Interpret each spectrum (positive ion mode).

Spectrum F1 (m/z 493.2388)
[493.239,999] [C24H38NaO9+ (precursor)]
[249.108,680] [C12H18NaO4+]
[305.134,243] [C15H22NaO5+]
[491.263,217]
[149.059,135]
[125.096,115]
[105.034,106] [C7H5O+]
[245.139,104]
[135.117,98] [C10H15+]
[250.120,88]
[490.252,82]
[149.096,73] [C10H13O+]
[121.101,72]
[291.119,72] [C14H20NaO5+]
[263.082,70]
[169.103,67] [C13H13+]
[111.079,65]
[183.100,63]
[309.084,60]
[227.130,59] [C12H19O4+]
[119.087,58] [C9H11+]
[179.106,58]
[285.061,57]
[163.073,56] [C8H12NaO2+]
[267.120,56]
[259.162,54]
[147.116,52]
[139.073,52] [C6H12NaO2+]
What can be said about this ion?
Tentative composition C24H38NaO9+. This scan alone may not settle the call. tR 316 s.

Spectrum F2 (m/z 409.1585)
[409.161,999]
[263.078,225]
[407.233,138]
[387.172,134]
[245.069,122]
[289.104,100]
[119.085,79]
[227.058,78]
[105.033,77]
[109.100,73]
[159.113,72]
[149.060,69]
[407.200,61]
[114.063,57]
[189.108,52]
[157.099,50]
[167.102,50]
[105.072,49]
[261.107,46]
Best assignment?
Tentative composition C22H26NaO6+. This scan alone may not settle the call. tR 317 s.

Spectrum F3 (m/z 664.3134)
[227.141,999] [C16H19O+]
[609.247,571]
[287.162,378] [C18H23O3+]
[169.099,360] [C13H13+]
[549.227,308]
[489.205,171]
[185.131,167] [C14H17+]
[245.151,144] [C16H21O2+]
[409.158,142]
[347.179,139] [C27H23+]
[274.272,134] [C16H36NO2+]
[337.104,127]
[95.049,125] [C6H7O+]
[209.131,125] [C16H17+]
[228.144,120]
[183.116,111] [C14H15+]
[143.085,98] [C11H11+]
[129.069,95] [C10H9+]
[275.278,90]
[369.162,80]
[429.185,79]
[467.224,77] [C24H35O9+]
[141.067,76]
[157.101,75] [C12H13+]
[527.247,68] [C26H39O11+]
[145.101,60] [C11H13+]
[147.080,60] [C10H11O+]
[121.064,59] [C8H9O+]
[167.083,57]
[131.084,55] [C10H11+]
[105.069,54] [C8H9+]
[353.189,54] [C26H25O+]
[349.198,54]
[181.098,53]
[353.100,52]
[365.135,49]
Best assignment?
Tentative composition C30H50NO15+. Another ion of the same compound would help confirm this. tR 319 s.

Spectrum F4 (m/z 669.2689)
[669.269,999] [C30H46NaO15+ (precursor)]
[609.248,557] [C28H42NaO13+]
[549.228,283]
[227.141,225]
[489.205,176] [C24H34NaO9+]
[610.251,145]
[169.100,110]
[550.227,95]
[429.186,73] [C22H30NaO7+]
[287.162,63]
[369.165,58] [C20H26NaO5+]
[611.252,47]
[490.211,44]
[228.145,39]
[409.160,33] [C13H29O14+]
[143.085,26] [C11H11+]
[309.142,26]
[551.229,25]
[430.191,24]
[185.130,24]
[209.131,22]
[131.085,21]
[183.113,21]
[165.090,20]
[245.150,18]
[288.164,18]
[105.070,17]
[443.129,16]
[667.327,15]
[609.142,15]
[121.063,15]
[95.048,14]
[337.099,14]
[170.102,13]
[249.122,13]
[161.096,13]
Which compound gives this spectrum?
Tentative composition C30H46NaO15+. This scan alone may not settle the call. tR 321 s.

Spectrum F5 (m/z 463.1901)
[463.190,999] [C22H32NaO9+ (precursor)]
[347.107,202] [C16H20NaO7+]
[233.075,60]
[348.112,51]
[243.081,33]
[149.058,19]
[461.206,11]
[341.156,10]
[461.288,8]
[271.114,8]
[135.115,7]
[227.126,7]
[163.072,7]
[133.100,6]
[129.053,6]
[461.250,6]
[273.165,5]
[443.264,5]
[105.034,5]
[259.152,5]
Which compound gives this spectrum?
C22H32NaO9+; most likely C22H32O9 as [M+Na]+. No structure assigned. tR 323 s.

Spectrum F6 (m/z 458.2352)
[149.058,999] [C9H9O2+]
[163.074,360] [C10H11O2+]
[105.032,179] [C7H5O+]
[150.062,117]
[159.064,101] [C7H11O4+]
[347.106,88]
[455.214,86]
[193.085,84] [C11H13O3+]
[227.127,72] [C12H19O4+]
[173.082,70] [C8H13O4+]
[125.096,67] [C8H13O+]
[255.158,55] [C14H23O4+]
[135.117,54] [C10H15+]
[164.077,52]
[233.077,49]
[151.111,42] [C10H15O+]
[145.102,35]
[131.084,34]
[203.101,33]
[127.076,31]
[205.122,31]
[106.035,31]
[263.076,31]
[165.089,30]
[189.107,28]
[243.082,27]
[245.136,27]
[121.066,25]
[217.140,25]
[365.162,25]
[155.067,24]
[115.038,24]
[189.127,24]
[261.124,22]
Identity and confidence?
C22H36NO9+; most likely C22H32O9 as [M+NH4]+. No structure assigned. Another ion of the same compound would help confirm this. tR 323 s.

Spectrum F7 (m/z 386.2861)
[386.285,999]
[95.085,686] [C7H11+]
[109.100,581] [C8H13+]
[183.173,324] [C12H23O+]
[105.069,311] [C8H9+]
[165.161,280]
[144.100,218] [C7H14NO2+]
[123.116,179] [C9H15+]
[81.070,139] [C6H9+]
[97.100,112] [C7H13+]
[83.085,106] [C6H11+]
[85.028,88] [C4H5O2+]
[121.064,79] [C8H9O+]
[327.214,64] [C18H31O5+]
[145.100,60] [C11H13+]
[93.069,53] [C7H9+]
[96.089,50]
[67.056,35] [C5H7+]
[145.047,29]
[106.074,28]
[79.055,28] [C6H7+]
[119.049,27]
[110.105,25]
[184.172,22]
[309.202,21]
[149.061,21]
[123.081,19]
[149.096,18]
[121.101,18]
[105.034,16]
[153.088,16]
[103.054,16]
[125.096,16]
[99.081,15]
Identity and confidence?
C21H40NO5+; most likely C21H39NO5 as [M+H]+. No structure assigned. tR 328 s.

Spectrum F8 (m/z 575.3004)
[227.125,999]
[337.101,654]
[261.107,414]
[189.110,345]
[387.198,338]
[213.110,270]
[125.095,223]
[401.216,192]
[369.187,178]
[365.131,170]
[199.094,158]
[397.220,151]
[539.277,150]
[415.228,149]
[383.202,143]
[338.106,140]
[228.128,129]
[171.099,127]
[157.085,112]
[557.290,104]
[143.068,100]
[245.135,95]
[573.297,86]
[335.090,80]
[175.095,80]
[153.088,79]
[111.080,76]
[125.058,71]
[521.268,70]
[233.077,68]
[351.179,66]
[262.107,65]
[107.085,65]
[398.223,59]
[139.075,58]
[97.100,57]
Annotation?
Tentative composition C28H47O12+. Some main peaks are unassigned, so the spectrum may be mixed. tR 329 s.

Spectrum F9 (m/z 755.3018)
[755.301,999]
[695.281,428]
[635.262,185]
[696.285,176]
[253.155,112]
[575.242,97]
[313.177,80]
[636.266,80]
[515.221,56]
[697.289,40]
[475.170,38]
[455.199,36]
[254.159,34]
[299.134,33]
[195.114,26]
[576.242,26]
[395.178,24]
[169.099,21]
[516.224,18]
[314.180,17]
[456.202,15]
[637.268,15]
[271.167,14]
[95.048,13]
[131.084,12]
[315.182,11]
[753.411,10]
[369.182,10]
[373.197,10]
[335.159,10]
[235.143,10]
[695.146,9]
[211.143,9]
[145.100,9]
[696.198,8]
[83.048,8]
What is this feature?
Mass differences fit C2H4O2 to 695.281, C6H12O6 to 575.242. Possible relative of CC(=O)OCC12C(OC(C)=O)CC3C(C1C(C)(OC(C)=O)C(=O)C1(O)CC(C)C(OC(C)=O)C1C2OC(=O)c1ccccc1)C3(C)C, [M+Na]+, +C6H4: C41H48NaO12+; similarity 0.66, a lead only. tR 330 s.

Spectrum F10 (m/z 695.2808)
[695.281,999] [C32H48NaO15+ (precursor)]
[635.261,446] [C30H44NaO13+]
[253.156,180] [C16H22NaO+]
[636.261,161]
[575.239,154] [C26H39O14+]
[515.218,80] [C24H35O12+]
[455.200,60] [C24H32NaO7+]
[254.158,53]
[576.243,49]
[260.105,48]
[395.177,45]
[169.099,43]
[313.172,38]
[418.209,33]
[335.156,31]
[637.266,30]
[351.213,27]
[409.161,24] [C22H26NaO6+]
[195.112,23]
[516.223,23]
[131.084,21]
[379.203,20]
[337.101,19]
[693.329,18]
[232.107,17]
[693.380,17]
[261.107,17]
[105.069,17]
[383.143,16]
[183.115,15]
[235.147,14]
[385.180,14]
[365.133,13]
[155.082,13]
[167.081,12]
[173.091,12]
Identity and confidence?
Tentative composition C32H48NaO15+. This scan alone may not settle the call. tR 332 s.

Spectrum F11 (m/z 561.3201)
[227.125,999] [C12H19O4+]
[189.111,949] [C9H17O4+]
[125.094,835] [C8H13O+]
[373.218,669] [C19H33O7+]
[213.109,612]
[171.098,578]
[355.206,547]
[157.084,477]
[543.310,456]
[245.136,449] [C12H21O5+]
[175.094,418]
[401.215,386] [C20H33O8+]
[97.100,385] [C7H13+]
[387.231,375]
[369.220,324]
[525.298,322]
[111.080,287] [C7H11O+]
[231.119,272] [C18H15+]
[415.227,237]
[139.074,208] [C8H11O2+]
[559.308,196]
[388.238,194]
[83.086,179] [C6H11+]
[383.202,169]
[153.089,167] [C9H13O2+]
[228.129,157]
[374.221,151]
[143.104,134]
[107.085,133] [C8H11+]
[544.313,129]
[356.208,121]
[246.139,120]
[214.113,119]
[109.102,102] [C8H13+]
[402.216,101]
[129.089,97]
Which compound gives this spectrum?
Tentative composition C28H49O11+. tR 333 s.

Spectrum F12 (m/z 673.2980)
[253.156,999] [C18H21O+]
[359.140,584] [C27H19O+]
[313.176,473] [C20H25O3+]
[670.264,472]
[610.245,396]
[365.132,393]
[169.100,306] [C13H13+]
[195.115,244] [C15H15+]
[671.268,236]
[254.159,227]
[211.145,214]
[165.087,206]
[550.226,198]
[163.073,193]
[149.057,180]
[227.126,162] [C12H19O4+]
[95.049,155] [C6H7O+]
[131.083,154]
[235.145,147]
[263.076,139] [C10H15O8+]
[170.105,137]
[191.102,133]
[193.100,127] [C15H13+]
[210.136,115]
[129.071,115] [C10H9+]
[271.165,112]
[611.251,112]
[337.102,110]
[360.143,110]
[161.094,102]
[209.128,102]
[155.082,97]
[173.094,95]
[187.108,95]
[119.084,94] [C9H11+]
[584.249,93]
What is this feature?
Tentative composition C32H49O15+. Another ion of the same compound would help confirm this. tR 333 s.

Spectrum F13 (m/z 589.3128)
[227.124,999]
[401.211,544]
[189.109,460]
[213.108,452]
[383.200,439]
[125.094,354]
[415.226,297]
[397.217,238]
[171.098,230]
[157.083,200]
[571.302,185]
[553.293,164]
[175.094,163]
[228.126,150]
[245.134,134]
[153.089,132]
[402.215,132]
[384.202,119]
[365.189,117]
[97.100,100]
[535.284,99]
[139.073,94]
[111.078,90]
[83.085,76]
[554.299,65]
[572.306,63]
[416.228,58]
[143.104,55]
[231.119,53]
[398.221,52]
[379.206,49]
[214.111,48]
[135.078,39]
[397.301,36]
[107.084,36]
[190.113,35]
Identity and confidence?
Mass differences fit H2O to 571.302, 2 H2O to 553.293. Low-mass fragments fit 97.100 C7H13+, 83.085 C6H11+. tR 339 s.

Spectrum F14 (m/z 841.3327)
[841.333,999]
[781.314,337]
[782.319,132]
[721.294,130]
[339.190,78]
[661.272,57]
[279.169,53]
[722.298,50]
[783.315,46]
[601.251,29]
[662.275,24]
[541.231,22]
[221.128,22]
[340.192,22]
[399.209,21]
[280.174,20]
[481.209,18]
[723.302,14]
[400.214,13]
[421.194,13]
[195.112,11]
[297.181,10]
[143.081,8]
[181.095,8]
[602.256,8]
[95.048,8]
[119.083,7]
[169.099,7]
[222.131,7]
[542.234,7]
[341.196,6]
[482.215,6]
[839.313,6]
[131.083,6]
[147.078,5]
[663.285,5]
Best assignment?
Mass differences fit C2H4O2 to 781.314, C6H12O6 to 661.272. tR 342 s.

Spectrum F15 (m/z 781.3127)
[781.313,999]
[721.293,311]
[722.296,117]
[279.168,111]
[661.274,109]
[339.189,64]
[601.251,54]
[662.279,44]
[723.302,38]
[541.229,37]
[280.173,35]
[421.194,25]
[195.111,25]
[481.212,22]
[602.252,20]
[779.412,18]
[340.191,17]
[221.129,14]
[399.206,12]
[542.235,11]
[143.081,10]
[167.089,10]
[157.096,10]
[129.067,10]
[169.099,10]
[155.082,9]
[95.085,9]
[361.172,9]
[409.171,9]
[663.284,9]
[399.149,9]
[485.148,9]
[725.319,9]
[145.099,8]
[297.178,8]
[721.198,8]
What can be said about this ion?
Mass differences fit C2H4O2 to 721.293, C6H12O6 to 601.251. tR 343 s.

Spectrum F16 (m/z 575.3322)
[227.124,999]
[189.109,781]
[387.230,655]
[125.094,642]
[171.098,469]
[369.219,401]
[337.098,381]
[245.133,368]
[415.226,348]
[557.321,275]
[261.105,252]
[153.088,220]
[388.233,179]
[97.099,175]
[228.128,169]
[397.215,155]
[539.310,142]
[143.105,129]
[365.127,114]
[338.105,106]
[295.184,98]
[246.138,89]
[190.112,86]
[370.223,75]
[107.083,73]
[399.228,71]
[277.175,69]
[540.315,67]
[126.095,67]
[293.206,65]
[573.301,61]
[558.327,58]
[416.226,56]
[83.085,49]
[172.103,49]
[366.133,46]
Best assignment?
Mass differences fit H2O to 557.321, 2 H2O to 539.310. tR 346 s.

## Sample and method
Source: Homo sapiens
Mass spectrometer: maXis
Preparation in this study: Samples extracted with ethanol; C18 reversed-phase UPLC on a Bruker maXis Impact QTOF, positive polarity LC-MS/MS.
Material: feces
Clinical group: healthy late preterm infant
Method: C18 RP-UPLC maXis Impact positive mode
